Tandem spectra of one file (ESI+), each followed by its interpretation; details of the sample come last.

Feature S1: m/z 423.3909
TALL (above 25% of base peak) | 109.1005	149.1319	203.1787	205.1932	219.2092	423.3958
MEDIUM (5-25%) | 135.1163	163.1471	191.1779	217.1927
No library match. Candidate ion formulas, none certain: C26H51N2O2+, score 0.12. RT = 15.0 min

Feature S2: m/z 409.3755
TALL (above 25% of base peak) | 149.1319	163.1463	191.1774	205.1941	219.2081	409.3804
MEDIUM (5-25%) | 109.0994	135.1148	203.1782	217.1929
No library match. Candidate ion formulas, none certain: C25H49N2O2+, score 0.10. RT = 15.0 min

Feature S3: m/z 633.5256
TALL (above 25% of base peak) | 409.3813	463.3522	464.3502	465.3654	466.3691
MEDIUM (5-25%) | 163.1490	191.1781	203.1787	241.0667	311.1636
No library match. No formula scored well. Small ions: 163.1490 C12H19+. RT = 15.1 min

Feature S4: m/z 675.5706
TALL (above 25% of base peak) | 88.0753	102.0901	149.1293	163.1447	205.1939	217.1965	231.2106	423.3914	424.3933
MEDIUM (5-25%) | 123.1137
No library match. No formula scored well. Small ions: 88.0753 C4H10NO+. RT = 15.1 min

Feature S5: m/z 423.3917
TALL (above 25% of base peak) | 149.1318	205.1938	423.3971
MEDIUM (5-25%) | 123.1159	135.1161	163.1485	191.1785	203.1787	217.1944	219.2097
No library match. Candidate ion formulas, none certain: C26H51N2O2+, score 0.14. Small ions: 163.1485 C12H19+. RT = 15.0 min

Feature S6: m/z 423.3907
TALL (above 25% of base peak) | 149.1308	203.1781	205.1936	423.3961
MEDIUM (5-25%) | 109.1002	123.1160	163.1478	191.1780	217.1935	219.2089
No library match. Candidate ion formulas, none certain: C26H51N2O2+, score 0.23. RT = 15.0 min

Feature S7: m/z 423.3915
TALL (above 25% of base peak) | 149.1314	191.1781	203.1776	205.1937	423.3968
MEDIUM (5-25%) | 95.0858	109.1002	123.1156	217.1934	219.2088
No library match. Candidate ion formulas, none certain: C26H51N2O2+, score 0.15. RT = 15.0 min

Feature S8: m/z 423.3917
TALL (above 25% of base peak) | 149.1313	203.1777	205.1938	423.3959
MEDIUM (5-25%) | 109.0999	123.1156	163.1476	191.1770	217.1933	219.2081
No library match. Candidate ion formulas, none certain: C26H51N2O2+, score 0.39. RT = 15.1 min

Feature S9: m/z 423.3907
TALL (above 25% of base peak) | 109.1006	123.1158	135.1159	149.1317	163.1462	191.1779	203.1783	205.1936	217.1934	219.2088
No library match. Candidate ion formulas, none certain: C26H51N2O2+, score 0.23. RT = 15.1 min

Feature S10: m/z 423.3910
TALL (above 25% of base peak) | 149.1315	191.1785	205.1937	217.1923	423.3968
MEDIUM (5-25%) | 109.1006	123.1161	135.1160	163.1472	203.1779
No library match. Candidate ion formulas, none certain: C26H51N2O2+, score 0.12. RT = 15.0 min

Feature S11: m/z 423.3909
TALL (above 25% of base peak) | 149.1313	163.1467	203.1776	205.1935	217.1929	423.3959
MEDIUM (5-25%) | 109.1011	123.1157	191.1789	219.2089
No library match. Candidate ion formulas, none certain: C26H51N2O2+, score 0.11. RT = 15.0 min

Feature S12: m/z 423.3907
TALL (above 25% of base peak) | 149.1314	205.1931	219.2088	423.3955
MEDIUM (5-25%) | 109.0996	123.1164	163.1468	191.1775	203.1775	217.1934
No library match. Candidate ion formulas, none certain: C26H51N2O2+, score 0.22. RT = 15.0 min

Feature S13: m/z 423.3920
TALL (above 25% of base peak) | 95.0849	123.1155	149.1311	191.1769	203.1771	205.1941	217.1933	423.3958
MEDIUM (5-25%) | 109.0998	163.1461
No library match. Candidate ion formulas, none certain: C26H51N2O2+, score 0.36. RT = 15.1 min

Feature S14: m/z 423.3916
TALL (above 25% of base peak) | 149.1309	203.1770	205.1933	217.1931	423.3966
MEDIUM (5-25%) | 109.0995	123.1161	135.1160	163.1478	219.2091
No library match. Candidate ion formulas, none certain: C26H51N2O2+, score 0.37. RT = 15.0 min

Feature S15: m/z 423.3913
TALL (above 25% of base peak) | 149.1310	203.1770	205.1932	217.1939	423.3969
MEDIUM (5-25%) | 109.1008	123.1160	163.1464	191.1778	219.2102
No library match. Candidate ion formulas, none certain: C26H51N2O2+, score 0.13. RT = 15.1 min

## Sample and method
Sample origin: Euphorbia lathyris
Instrument: Maxis II q-TOF
Preparation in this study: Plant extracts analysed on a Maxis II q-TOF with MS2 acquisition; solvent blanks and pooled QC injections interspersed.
This injection: material: stem
Title: Various plant parts
MassIVE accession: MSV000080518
